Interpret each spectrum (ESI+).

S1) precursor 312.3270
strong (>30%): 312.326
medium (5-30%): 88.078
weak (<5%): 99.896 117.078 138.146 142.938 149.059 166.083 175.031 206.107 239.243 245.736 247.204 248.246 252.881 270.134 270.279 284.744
Composition C20H42NO+; not identified further. This scan alone may not settle the call. Eluted at 7.9 min.

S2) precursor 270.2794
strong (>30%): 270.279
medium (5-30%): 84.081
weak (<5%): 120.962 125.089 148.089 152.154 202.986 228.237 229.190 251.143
Best ion formula, uncertain: C17H36NO+. Eluted at 8.0 min.

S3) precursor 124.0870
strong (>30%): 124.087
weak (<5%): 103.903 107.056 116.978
Ion C6H10N3+, likely [M+H]+ of C6H9N3; structure open. Eluted at 8.0 min.

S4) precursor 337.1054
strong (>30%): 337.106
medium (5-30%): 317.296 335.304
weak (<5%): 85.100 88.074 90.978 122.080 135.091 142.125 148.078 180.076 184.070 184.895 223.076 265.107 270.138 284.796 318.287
Best ion formula, uncertain: C18H18NaO5+. This scan alone may not settle the call. Eluted at 8.0 min.

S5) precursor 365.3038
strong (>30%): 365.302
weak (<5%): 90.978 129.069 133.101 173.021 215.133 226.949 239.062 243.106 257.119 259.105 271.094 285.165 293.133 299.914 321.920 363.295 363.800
Best ion formula, uncertain: C21H42NaO3+. This ion alone may not settle the call. Eluted at 8.0 min.

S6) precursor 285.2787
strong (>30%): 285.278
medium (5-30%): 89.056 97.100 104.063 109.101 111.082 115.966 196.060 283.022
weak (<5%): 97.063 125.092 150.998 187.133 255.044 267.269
Ion C18H37O2+, likely [M+H]+ of C18H36O2; structure open. Eluted at 8.1 min.

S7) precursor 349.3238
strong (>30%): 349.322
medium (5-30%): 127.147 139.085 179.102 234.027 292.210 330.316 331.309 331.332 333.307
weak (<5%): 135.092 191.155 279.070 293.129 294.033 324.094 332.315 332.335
Best ion formula, uncertain: C22H41N2O+. This scan alone may not settle the call. Eluted at 8.1 min.

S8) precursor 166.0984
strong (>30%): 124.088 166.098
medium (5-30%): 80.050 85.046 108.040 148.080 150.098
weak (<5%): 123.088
Ion C8H12N3O+, likely [M+H]+ of C8H11N3O; structure open. This scan alone may not settle the call. Eluted at 8.1 min.
Assigned peaks: m/z 80.050 C5H6N+ (C3H6N2O lost) | m/z 124.088 C6H10N3+ (C2H2O lost) | m/z 166.098 C8H12N3O+ precursor
Structure candidates for C8H11N3O [M+H]+, most likely first: 15% N-(4,6-dimethylpyrimidin-2-yl)acetamide, CC(=O)Nc1nc(C)cc(C)n1 | 85% other

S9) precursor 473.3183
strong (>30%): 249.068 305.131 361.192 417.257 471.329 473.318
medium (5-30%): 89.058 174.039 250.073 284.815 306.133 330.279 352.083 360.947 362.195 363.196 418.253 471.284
Ion C29H46O3P+, likely [M+H]+ of C29H45O3P; structure open. Eluted at 8.2 min.
Assigned peaks: m/z 249.068 C13H14O3P+ | m/z 305.131 C17H22O3P+ | m/z 361.192 C21H30O3P+ | m/z 417.257 C25H38O3P+ (C4H8 lost) | m/z 473.318 C29H46O3P+ precursor
Structure candidates for C29H45O3P [M+H]+, most likely first: 25% CC(C)(C)c1ccc(OP(C)(=O)Oc2ccc(C(C)(C)C)cc2C(C)(C)C)c(C(C)(C)C)c1 | 14% bis(2,4-ditert-butylphenyl) methyl phosphite, COP(Oc1ccc(C(C)(C)C)cc1C(C)(C)C)Oc1ccc(C(C)(C)C)cc1C(C)(C)C | 11% Cc1cc(C(C)(C)C)c(OP(O)Oc2ccc(C(C)(C)C)cc2C(C)(C)C)c(C(C)(C)C)c1 | 50% other

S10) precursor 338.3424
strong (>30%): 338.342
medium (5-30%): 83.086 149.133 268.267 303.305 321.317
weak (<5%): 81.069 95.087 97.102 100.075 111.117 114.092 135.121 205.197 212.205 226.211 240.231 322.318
Ion C22H44NO+, likely [M+H]+ of C22H43NO; structure open. Eluted at 8.3 min.
Assigned peaks: m/z 83.086 C6H11+ | m/z 95.087 C7H11+ | m/z 97.102 C7H13+ | m/z 111.117 C8H15+ | m/z 114.092 C6H12NO+ | m/z 149.133 C11H17+ | m/z 303.305 C22H39+ (H2O + NH3 lost) | m/z 321.317 C22H41O+ (NH3 lost) | m/z 338.342 C22H44NO+ precursor

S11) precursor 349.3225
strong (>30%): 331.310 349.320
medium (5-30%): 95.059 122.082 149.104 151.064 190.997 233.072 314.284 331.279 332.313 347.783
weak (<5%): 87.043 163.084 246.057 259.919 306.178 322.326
Best ion formula, uncertain: C22H41N2O+. Eluted at 8.3 min.

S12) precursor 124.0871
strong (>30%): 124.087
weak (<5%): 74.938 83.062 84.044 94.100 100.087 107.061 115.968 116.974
Best ion formula, uncertain: C6H10N3+. Eluted at 8.3 min.

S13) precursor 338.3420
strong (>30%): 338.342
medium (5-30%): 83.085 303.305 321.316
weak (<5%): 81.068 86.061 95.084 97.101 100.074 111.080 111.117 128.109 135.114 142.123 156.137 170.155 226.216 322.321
A weak lead: FA 22:1 amide, C22H43NO, [M+H]+. Eluted at 8.3 min.
Assigned peaks: m/z 83.085 C6H11+ | m/z 86.061 C4H8NO+ | m/z 97.101 C7H13+ | m/z 111.080 C7H11O+ | m/z 111.117 C8H15+ | m/z 142.123 C8H16NO+ | m/z 226.216 C14H28NO+ | m/z 303.305 C22H39+ (H2O + NH3 lost) | m/z 321.316 C22H41O+ (NH3 lost) | m/z 338.342 C22H44NO+ precursor

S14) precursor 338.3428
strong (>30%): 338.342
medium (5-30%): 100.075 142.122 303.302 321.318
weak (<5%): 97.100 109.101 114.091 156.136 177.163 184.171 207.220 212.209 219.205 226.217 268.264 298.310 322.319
Composition C22H44NO+; not identified further. Eluted at 8.3 min.

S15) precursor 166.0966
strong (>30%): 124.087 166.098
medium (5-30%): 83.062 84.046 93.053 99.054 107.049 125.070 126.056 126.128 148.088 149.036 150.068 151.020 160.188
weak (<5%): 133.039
Losses from the precursor: C2H2O to 124.087. Low-mass fragments fit 124.087 C6H10N3+. Eluted at 8.4 min.

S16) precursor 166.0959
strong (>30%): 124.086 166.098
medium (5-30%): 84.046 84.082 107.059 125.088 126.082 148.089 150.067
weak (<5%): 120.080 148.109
Losses from the precursor: C2H2O to 124.086. Low-mass fragments fit 124.086 C6H10N3+. Eluted at 8.4 min.

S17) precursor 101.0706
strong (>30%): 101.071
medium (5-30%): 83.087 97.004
Composition C4H9N2O+; not identified further. This scan alone may not settle the call. Eluted at 8.5 min.

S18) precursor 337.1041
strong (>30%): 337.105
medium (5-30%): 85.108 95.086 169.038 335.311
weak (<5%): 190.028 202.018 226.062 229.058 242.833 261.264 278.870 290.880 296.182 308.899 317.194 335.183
Best ion formula, uncertain: C18H18NaO5+. This scan alone may not settle the call. Eluted at 8.5 min.

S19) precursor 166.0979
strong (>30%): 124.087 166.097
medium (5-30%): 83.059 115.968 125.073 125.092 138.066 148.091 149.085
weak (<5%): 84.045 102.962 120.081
Ion C8H12N3O+, likely [M+H]+ of C8H11N3O; structure open. This scan alone may not settle the call. Eluted at 8.5 min.
Assigned peaks: m/z 84.045 C4H6NO+ (C4H6N2 lost) | m/z 124.087 C6H10N3+ (C2H2O lost) | m/z 138.066 C6H8N3O+ (C2H4 lost) | m/z 166.097 C8H12N3O+ precursor
Structure candidates for C8H11N3O [M+H]+, most likely first: 10% N-(2,4-diaminophenyl)acetamide, CC(=O)Nc1ccc(N)cc1N | 90% other

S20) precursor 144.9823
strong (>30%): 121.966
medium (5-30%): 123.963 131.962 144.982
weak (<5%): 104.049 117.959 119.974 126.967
Reads as inorganic or metal-containing ion. Eluted at 8.5 min.

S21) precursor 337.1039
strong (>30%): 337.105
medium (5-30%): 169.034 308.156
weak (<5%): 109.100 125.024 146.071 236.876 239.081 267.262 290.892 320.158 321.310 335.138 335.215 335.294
Best ion formula, uncertain: C18H18NaO5+. This scan alone may not settle the call. Eluted at 8.6 min.

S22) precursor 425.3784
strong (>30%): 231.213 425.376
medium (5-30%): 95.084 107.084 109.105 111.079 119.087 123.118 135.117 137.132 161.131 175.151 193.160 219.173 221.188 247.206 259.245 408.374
Best ion formula, uncertain: C30H49O+. Eluted at 8.7 min.

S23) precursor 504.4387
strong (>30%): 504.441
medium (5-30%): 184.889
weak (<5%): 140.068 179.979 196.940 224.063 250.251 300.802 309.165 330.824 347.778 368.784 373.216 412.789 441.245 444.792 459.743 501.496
Composition C30H59NNaO3+; not identified further. This ion alone may not settle the call. Eluted at 8.7 min.

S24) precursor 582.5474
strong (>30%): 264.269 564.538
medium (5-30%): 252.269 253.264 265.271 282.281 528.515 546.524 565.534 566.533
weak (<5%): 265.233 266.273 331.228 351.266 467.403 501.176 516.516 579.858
Composition C36H72NO4+; not identified further. This scan alone may not settle the call. Eluted at 8.7 min.
Assigned peaks: m/z 252.269 C17H34N+ | m/z 264.269 C18H34N+ | m/z 282.281 C18H36NO+ | m/z 528.515 C36H66NO+ (3 H2O lost) | m/z 546.524 C36H68NO2+ (2 H2O lost) | m/z 564.538 C36H70NO3+ (H2O lost)

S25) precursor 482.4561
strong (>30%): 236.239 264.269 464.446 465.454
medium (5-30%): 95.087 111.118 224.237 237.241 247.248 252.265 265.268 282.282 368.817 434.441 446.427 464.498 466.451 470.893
Best ion formula, uncertain: C30H60NO3+. This ion alone may not settle the call. Eluted at 8.7 min.
Assigned peaks: m/z 111.118 C8H15+ | m/z 224.237 C15H30N+ | m/z 236.239 C16H30N+ | m/z 264.269 C18H34N+ | m/z 464.446 C30H58NO2+ (H2O lost)

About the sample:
Organism: Homo sapiens
Instrument: impact
Material: feces
Extract: ethanol-water (9:1)
Time: day 6
Method: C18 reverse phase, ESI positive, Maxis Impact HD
Clinical group: healthy
Study: Malawi Legume Study
MassIVE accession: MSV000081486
